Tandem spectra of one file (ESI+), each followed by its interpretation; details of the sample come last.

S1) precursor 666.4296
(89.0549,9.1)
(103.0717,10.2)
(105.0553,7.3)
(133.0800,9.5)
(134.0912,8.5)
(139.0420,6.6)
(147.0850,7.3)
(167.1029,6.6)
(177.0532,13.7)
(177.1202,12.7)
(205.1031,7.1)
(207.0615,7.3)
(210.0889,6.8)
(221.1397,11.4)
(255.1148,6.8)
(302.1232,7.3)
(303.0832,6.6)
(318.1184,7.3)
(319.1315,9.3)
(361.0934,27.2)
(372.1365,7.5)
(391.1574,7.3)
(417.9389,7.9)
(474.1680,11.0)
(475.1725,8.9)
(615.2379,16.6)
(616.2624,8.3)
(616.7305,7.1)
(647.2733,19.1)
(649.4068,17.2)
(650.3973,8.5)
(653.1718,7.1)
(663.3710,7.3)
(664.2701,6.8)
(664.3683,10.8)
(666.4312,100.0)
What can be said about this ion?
Tentative composition C29H64NO15+. This scan alone may not settle the call. It comes off at 3.0 min.

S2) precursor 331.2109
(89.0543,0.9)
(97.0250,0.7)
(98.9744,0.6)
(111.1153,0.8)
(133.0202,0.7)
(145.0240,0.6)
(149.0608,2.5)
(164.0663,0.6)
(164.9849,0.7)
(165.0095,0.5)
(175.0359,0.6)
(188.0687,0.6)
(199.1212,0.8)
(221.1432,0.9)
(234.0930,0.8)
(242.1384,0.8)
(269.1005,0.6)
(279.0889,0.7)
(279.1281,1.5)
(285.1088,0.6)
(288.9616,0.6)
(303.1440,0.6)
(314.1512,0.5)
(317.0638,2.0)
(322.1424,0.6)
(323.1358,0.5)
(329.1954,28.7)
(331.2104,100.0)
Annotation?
Tentative composition C15H32NaO6+. This ion alone may not settle the call. It comes off at 3.0 min.

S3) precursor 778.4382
(105.0300,4.5)
(121.1063,4.4)
(127.0357,6.0)
(133.0872,4.0)
(136.0754,6.3) (C8H10NO+)
(159.1187,4.1)
(167.1159,4.8)
(179.0722,5.5)
(212.1374,5.8)
(215.1232,3.8) (C9H20NaO4+)
(216.2388,4.1)
(234.2642,3.2)
(238.1471,3.7)
(249.1282,3.8) (C18H17O+)
(253.1029,3.7)
(293.1936,3.2) (C14H29O6+)
(323.1745,4.1)
(334.1843,5.9)
(351.2184,5.4)
(355.0956,3.5)
(371.0614,3.3)
(421.1106,3.8)
(468.7979,3.7)
(476.4691,3.2)
(577.2902,4.8)
(619.7455,5.1)
(662.3427,4.5)
(664.3817,3.3)
(665.2091,4.1)
(750.4532,5.1)
(761.4168,6.8) (C32H66NaO18+)
(762.4224,4.5)
(763.2408,5.1)
(765.0103,3.4)
(775.2779,4.4)
(778.4387,100.0) (C32H69NNaO18+ precursor)
Best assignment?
Tentative composition C32H69NNaO18+. This ion alone may not settle the call. It comes off at 3.0 min.

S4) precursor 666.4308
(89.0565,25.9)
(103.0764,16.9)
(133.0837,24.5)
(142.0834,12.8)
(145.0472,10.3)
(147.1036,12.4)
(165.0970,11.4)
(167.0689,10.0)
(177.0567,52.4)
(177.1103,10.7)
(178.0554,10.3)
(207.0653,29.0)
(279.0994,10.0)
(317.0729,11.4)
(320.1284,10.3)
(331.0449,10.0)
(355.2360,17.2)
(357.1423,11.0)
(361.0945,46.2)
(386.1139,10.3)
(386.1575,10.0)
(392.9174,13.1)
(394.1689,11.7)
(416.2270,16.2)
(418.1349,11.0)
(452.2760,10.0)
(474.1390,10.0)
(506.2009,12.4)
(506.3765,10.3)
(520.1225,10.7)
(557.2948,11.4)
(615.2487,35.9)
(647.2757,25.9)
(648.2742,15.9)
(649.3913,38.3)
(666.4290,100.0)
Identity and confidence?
Tentative composition C29H64NO15+. This scan alone may not settle the call. It comes off at 3.0 min.

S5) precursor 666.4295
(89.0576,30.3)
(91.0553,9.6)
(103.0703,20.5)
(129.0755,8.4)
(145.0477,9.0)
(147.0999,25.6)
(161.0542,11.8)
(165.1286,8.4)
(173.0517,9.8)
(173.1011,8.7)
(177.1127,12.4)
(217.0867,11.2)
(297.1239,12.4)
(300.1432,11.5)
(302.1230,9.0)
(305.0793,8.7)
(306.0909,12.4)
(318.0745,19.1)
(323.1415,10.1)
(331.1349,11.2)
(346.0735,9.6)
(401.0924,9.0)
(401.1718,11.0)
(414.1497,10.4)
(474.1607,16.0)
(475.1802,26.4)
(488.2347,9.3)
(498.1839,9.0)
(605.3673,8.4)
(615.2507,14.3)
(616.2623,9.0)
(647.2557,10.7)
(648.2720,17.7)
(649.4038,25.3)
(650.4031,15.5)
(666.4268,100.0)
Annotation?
Tentative composition C29H64NO15+. This scan alone may not settle the call. It comes off at 3.0 min.

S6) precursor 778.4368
(127.0875,10.9)
(149.1361,10.2)
(151.1057,10.9)
(163.0743,12.1) (C10H11O2+)
(177.0520,12.4)
(183.1252,8.1)
(208.0749,11.2) (C14H10NO+)
(223.1684,9.3) (C14H23O2+)
(242.0893,8.7)
(251.1248,8.7)
(257.2049,9.3)
(265.0126,8.7)
(265.1606,8.1)
(269.1545,9.3) (C18H21O2+)
(279.0682,15.8)
(305.1472,9.9)
(309.1863,8.7) (C21H25O2+)
(311.0712,11.5)
(311.1518,10.6)
(317.9433,10.6)
(325.1148,8.1)
(332.0013,8.1)
(357.1599,8.1)
(377.2290,9.0)
(401.1239,8.4)
(413.1341,8.4)
(497.2520,8.7) (C20H42NaO12+)
(557.2359,9.3)
(626.1957,9.3)
(695.6572,10.6)
(749.2998,8.4)
(750.4447,10.6)
(761.3917,9.3)
(774.3426,8.4)
(775.1667,10.6)
(778.4332,100.0) (C32H69NNaO18+ precursor)
Best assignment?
Tentative composition C32H69NNaO18+. This ion alone may not settle the call. It comes off at 3.0 min.

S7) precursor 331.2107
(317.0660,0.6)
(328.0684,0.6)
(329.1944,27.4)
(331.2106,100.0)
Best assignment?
Composition C15H32NaO6+; not identified further. This ion alone may not settle the call. It comes off at 3.0 min.

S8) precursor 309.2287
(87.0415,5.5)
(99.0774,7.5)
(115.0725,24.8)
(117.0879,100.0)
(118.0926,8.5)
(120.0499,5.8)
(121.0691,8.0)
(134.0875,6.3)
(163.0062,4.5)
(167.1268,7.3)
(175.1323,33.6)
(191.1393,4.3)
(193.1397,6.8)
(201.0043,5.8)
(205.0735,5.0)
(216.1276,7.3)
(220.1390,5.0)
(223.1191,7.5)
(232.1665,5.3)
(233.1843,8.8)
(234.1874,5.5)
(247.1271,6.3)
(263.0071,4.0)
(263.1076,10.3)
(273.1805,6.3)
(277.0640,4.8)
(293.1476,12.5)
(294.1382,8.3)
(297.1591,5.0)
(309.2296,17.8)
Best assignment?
Tentative composition C15H33O6+. This scan alone may not settle the call. Much of the strong signal is not assigned to this ion. It comes off at 3.0 min.

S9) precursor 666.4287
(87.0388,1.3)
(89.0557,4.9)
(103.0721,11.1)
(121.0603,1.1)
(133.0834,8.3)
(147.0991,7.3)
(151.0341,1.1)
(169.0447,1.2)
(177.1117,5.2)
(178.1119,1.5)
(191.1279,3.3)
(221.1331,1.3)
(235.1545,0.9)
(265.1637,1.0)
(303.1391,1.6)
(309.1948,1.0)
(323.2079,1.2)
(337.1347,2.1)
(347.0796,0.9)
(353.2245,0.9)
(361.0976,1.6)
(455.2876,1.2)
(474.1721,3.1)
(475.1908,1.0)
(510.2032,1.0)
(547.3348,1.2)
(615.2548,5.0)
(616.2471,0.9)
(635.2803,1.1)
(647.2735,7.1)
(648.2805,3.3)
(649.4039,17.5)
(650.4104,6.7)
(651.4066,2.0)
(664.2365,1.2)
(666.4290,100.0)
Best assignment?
Likely formula C29H60O15 ([M+NH4]+, ion C29H64NO15+). It comes off at 3.0 min.

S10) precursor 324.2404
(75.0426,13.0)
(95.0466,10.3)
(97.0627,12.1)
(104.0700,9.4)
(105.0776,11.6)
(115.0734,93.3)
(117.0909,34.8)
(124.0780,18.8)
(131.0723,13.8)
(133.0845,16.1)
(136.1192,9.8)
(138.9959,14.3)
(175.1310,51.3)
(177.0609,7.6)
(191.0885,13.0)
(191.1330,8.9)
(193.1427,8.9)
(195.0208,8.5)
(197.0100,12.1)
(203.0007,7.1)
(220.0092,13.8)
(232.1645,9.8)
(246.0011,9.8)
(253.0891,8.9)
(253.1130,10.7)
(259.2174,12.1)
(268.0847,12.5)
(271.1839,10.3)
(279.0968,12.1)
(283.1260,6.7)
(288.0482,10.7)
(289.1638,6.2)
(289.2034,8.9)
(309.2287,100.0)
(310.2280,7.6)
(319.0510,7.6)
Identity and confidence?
Low-mass fragments fit 104.0700 C4H10NO2+, 75.0426 C3H7O2+. It comes off at 3.1 min.

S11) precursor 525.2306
(87.0014,2.7)
(121.0995,6.3)
(127.0349,3.1) (C4H8NaO3+)
(143.0831,2.8)
(147.0657,3.0) (C6H11O4+)
(165.1167,2.8)
(195.0284,2.7) (C9H7O5+)
(198.0797,2.8)
(203.1809,3.0)
(207.0627,13.3)
(225.0698,3.1)
(261.1518,3.2)
(268.1156,2.8)
(279.1219,3.4)
(287.0350,4.1)
(289.0630,5.9)
(290.0615,3.0)
(302.0566,3.0)
(307.0674,2.7) (C11H15O10+)
(329.1576,3.5)
(348.1577,3.0)
(381.6827,3.1)
(387.1054,2.8)
(439.2311,7.8)
(461.1327,2.9)
(463.2271,5.9) (C23H36NaO8+)
(481.2439,10.1)
(482.2543,3.4)
(483.6661,3.2)
(492.3001,3.0)
(507.2291,5.7)
(508.2227,4.4)
(510.2236,5.0)
(523.2809,5.0)
(523.3761,2.9)
(525.2327,100.0) (C24H38NaO11+ precursor)
Which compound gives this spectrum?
Tentative composition C24H38NaO11+. This scan alone may not settle the call. It comes off at 3.1 min.

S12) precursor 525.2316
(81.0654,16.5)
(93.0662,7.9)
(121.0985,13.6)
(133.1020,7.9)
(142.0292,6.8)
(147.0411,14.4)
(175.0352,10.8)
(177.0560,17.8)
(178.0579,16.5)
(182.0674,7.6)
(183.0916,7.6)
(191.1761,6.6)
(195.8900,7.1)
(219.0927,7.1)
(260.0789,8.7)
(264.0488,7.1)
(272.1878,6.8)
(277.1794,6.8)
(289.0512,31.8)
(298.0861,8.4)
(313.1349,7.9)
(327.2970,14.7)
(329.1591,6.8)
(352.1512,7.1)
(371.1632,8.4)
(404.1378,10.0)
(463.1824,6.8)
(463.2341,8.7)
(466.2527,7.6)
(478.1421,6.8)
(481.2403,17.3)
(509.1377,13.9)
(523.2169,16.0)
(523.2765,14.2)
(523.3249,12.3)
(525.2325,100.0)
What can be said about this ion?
Tentative composition C24H38NaO11+. This scan alone may not settle the call. It comes off at 3.1 min.

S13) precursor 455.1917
(79.0439,1.1)
(121.0834,1.2)
(121.0964,1.2)
(123.1176,1.2)
(132.0842,1.0)
(133.0984,1.1)
(149.1032,2.6)
(150.1075,1.0)
(159.0212,1.0)
(177.1119,1.5) (C8H17O4+)
(207.1308,1.2)
(210.1605,1.8)
(219.0736,1.0)
(256.0806,1.3)
(259.0841,1.4)
(265.2755,1.3)
(290.1490,1.0)
(298.1097,1.1)
(309.1331,1.5) (C16H21O6+)
(311.1156,1.7)
(323.1724,1.2)
(333.1053,1.2)
(351.1492,2.2)
(355.1570,1.1)
(369.1546,38.2) (C18H25O8+)
(369.2250,1.5)
(370.1552,12.7)
(371.1502,1.9)
(381.0728,1.1)
(383.1463,1.6)
(428.7684,1.0)
(435.1772,1.3)
(440.2569,1.0)
(453.2069,1.1)
(453.2669,1.3)
(455.1912,100.0) (C20H32NaO10+ precursor)
What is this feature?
Likely formula C20H32O10 ([M+Na]+, ion C20H32NaO10+). This scan alone may not settle the call. It comes off at 3.1 min.

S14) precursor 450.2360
(75.0377,6.8)
(93.0653,12.9)
(95.0846,2.9)
(107.0840,10.8) (C8H11+)
(109.0284,4.6) (C6H5O2+)
(111.0770,5.4)
(119.0806,3.5)
(121.0992,83.1) (C9H13+)
(122.1007,7.3)
(123.1015,2.9)
(127.0380,5.0) (C6H7O3+)
(139.1093,7.5)
(145.0518,7.0)
(149.0948,48.2) (C10H13O+)
(150.0965,4.6)
(165.0868,3.2)
(166.0955,4.1)
(167.0340,4.5) (C8H7O4+)
(167.1062,42.3) (C10H15O2+)
(168.1048,3.9)
(169.1120,4.1)
(201.0844,2.8)
(232.1282,3.1)
(237.0787,3.8)
(275.1234,3.2)
(283.1547,18.5) (C15H23O5+)
(293.1421,25.8)
(294.1377,3.0)
(311.1497,100.0)
(312.1573,11.7)
(325.1315,3.6)
(329.1602,6.1) (C16H25O7+)
(369.1544,21.5) (C18H25O8+)
(434.1725,6.0)
(447.7569,2.9)
(450.2376,8.2)
What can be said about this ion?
Likely formula C20H32O10 ([M+NH4]+, ion C20H36NO10+). It comes off at 3.1 min.
Chance of each structure for C20H32O10 [M+NH4]+: C=CC(C)(O)CCC=C(C)C(=O)OCC1OC(OC(C)(C)C(=O)O)C(O)C(O)C1O, p=21%; none of these, p=79%

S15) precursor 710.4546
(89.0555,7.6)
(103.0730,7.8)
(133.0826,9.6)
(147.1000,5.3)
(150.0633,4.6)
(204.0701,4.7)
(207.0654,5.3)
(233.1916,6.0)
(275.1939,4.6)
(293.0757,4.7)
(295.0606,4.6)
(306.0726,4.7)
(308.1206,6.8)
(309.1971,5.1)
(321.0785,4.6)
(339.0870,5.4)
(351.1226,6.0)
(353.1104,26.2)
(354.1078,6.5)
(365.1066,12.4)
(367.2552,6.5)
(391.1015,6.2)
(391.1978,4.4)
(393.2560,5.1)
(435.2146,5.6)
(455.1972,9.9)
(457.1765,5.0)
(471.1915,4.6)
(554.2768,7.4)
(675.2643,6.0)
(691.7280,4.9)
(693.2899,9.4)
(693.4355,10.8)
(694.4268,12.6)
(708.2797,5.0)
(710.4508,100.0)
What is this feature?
Tentative composition C31H68NO16+. This scan alone may not settle the call. It comes off at 3.1 min.

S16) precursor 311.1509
(81.0315,7.0)
(89.0542,4.1)
(93.0676,21.9)
(96.0850,5.6)
(97.0615,5.1)
(105.0688,8.1) (C8H9+)
(107.0836,5.1) (C8H11+)
(111.0416,4.3)
(119.0820,15.9)
(121.0998,72.2) (C9H13+)
(123.1094,4.5)
(129.0637,5.9)
(131.0834,4.6)
(139.1125,11.0) (C9H15O+)
(143.0876,5.1)
(149.0943,100.0) (C10H13O+)
(155.0965,4.3)
(163.1170,5.6)
(167.1068,23.9) (C10H15O2+)
(191.1214,7.2)
(192.1167,6.2)
(195.0173,5.1)
(213.0818,5.9)
(221.1439,5.2)
(226.0881,4.0)
(234.1889,4.0)
(250.0992,4.8)
(251.1263,9.9) (C14H19O4+)
(266.1536,6.0)
(273.1352,4.3)
(283.1465,9.4)
(293.1391,40.6) (C16H21O5+)
(294.1303,4.1)
(298.1606,4.8)
(309.2267,6.7)
(311.1538,43.2)
Which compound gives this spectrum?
Composition C16H23O6+; not identified further. This scan alone may not settle the call. It comes off at 3.1 min.

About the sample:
Species: Citrus sinensis
Instrument: maXis 4G
Material: leaf
Extract: ethanol (100%)
Data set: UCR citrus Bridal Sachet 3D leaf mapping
